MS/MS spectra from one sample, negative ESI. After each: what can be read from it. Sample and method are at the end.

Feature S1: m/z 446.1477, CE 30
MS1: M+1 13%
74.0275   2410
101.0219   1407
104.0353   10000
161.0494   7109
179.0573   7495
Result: Formula candidates: C21H25N3O6P- 0.26. Retention 6.2 min.

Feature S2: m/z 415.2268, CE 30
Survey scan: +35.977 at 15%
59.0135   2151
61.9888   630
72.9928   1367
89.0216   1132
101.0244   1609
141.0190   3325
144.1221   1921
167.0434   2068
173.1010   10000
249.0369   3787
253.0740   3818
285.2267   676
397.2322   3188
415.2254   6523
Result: The ion is C17H31N6O6-. A better scan would help confirm this. Retention 6.3 min.

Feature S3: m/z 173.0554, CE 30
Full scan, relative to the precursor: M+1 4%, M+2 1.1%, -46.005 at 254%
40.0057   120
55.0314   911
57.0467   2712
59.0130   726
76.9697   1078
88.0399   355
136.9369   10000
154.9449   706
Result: Tentative composition C6H9N2O4-. Another ion of the same compound would help confirm this. Some main peaks are unassigned, so the spectrum may be mixed. Retention 6.3 min.

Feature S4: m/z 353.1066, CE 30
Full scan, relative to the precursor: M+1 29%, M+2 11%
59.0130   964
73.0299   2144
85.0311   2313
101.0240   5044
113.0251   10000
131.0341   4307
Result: Formula candidates: C13H21O11- 0.69; C17H21O6S- 0.13. The first would be C13H22O11 as [M-H]-. Assuming C13H21O11-: fragment formulas: 131.0341 C5H7O4-, 113.0251 C5H5O3-, 101.0240 C4H5O3-, 85.0311 C4H5O2-, 73.0299 C3H5O2-, 59.0130 C2H3O2-. Retention 6.3 min.

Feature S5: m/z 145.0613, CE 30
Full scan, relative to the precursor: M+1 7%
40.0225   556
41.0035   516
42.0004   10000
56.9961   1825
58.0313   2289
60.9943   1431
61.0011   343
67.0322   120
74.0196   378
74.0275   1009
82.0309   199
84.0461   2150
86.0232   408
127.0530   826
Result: Tentative composition C5H9N2O3-. Another ion of the same compound would help confirm this. Some main peaks are unassigned, so the spectrum may be mixed. Retention 6.2 min.

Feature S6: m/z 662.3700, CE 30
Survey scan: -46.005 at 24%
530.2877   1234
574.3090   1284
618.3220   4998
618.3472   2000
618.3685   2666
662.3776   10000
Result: Formula candidates: C32H56NO13- 0.11. Retention 6.4 min.

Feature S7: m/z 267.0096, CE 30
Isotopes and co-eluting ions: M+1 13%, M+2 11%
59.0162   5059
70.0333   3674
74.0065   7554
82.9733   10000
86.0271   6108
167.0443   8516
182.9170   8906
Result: The ion is C7H11N2O5S2-. A better scan would help confirm this. Some main peaks are unassigned, so the spectrum may be mixed. Retention 6.2 min.

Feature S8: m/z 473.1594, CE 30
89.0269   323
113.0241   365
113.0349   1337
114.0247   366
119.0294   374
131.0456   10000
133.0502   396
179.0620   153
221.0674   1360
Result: Formula candidates: C20H29N2O9S- 0.09. Retention 6.2 min.

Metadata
Source given for the study: Galaxea fascicularis, Clavularia inflata
MS platform: ABI Sciex 6600 TripleTOF
This injection: treatment: control (27 °C); material: whole coral holobiont; method: HILIC, negative mode; time: 72 h; chromatography: HILIC; ACQUITY UPLC BEH Amide (100 x 2.1mm,1.7um)
Data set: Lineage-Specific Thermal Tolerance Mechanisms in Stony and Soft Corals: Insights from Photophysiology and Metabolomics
